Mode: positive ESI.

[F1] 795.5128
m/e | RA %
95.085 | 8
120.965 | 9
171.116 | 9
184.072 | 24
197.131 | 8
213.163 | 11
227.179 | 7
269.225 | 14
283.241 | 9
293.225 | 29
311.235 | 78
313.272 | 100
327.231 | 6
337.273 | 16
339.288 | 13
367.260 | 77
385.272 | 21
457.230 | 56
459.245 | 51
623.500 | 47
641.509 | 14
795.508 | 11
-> C44H76O10P+; most likely C44H77O11P as [M+H-H2O]+. No structure assigned. Class: Glycerophospholipids. Retention 2203 s.
Peak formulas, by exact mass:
795.508 C44H76O10P+ (precursor)
385.272 C25H37O3+
367.260 C18H40O5P+
339.288 C21H39O3+
337.273 C21H37O3+
327.231 C22H31O2+
313.272 C19H37O3+
311.235 C22H31O+
293.225 C22H29+
283.241 C21H31+
269.225 C20H29+
227.179 C17H23+
213.163 C16H21+
197.131 C15H17+
184.072 C9H12O4+•
171.116 C13H15+
95.085 C7H11+

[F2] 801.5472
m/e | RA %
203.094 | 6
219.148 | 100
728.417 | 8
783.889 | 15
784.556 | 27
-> Best ion formula, uncertain: C48H73N4O6+. Another ion of the same compound would help confirm this. Retention 2199 s.
Peak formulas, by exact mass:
219.148 C13H19N2O+

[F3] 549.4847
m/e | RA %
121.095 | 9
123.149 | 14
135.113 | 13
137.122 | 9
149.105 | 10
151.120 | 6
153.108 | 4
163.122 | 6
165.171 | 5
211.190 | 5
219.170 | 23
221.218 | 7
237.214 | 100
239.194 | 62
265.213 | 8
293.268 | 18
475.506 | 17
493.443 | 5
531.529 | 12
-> Composition C35H65O4+; not identified further. A better scan would help confirm this. Retention 2203 s.

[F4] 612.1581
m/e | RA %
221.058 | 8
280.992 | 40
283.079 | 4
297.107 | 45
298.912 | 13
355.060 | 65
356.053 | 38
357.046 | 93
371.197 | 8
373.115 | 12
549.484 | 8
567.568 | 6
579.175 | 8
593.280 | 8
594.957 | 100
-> Likely siloxane background ion. A better scan would help confirm this. Retention 2194 s.

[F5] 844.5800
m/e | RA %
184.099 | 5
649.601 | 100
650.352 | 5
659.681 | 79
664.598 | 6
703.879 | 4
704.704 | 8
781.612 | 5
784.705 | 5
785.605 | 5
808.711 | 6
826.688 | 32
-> Best ion formula, uncertain: C49H83NO8P+. Retention 2205 s.

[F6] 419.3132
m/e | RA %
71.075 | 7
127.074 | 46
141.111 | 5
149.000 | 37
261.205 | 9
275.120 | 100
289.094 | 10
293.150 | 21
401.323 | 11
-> Composition C26H43O4+; not identified further. A better scan would help confirm this. Some main peaks are unassigned, so the spectrum may be mixed. Retention 2185 s.

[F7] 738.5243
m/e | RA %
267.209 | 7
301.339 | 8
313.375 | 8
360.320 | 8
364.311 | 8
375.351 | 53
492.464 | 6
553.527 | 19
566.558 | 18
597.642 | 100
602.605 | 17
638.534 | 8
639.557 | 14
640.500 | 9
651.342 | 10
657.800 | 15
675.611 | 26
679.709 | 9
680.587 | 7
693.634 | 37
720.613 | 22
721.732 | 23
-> Best ion formula, uncertain: C38H77NO10P+. A better scan would help confirm this. Some main peaks are unassigned, so the spectrum may be mixed. Retention 2208 s.

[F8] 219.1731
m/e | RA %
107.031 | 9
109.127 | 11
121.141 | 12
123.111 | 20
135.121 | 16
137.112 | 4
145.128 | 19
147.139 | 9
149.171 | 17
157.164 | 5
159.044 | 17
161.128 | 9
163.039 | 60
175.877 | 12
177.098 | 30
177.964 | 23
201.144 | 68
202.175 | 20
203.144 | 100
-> Best ion formula, uncertain: C15H23O+. The call may need more than this one scan. Some main peaks are unassigned, so the spectrum may be mixed. Retention 2211 s.

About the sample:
Species: Mus musculus
Mass spectrometer: LTQ Orbitrap Velos
Study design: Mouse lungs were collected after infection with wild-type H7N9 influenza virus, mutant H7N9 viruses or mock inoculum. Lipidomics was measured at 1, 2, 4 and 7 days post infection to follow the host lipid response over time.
Run details: time: 4 days; material: lung; treatment: mock infection (PBS); method: lipidomics LC-MS/MS positive mode, LTQ Orbitrap Velos
Project: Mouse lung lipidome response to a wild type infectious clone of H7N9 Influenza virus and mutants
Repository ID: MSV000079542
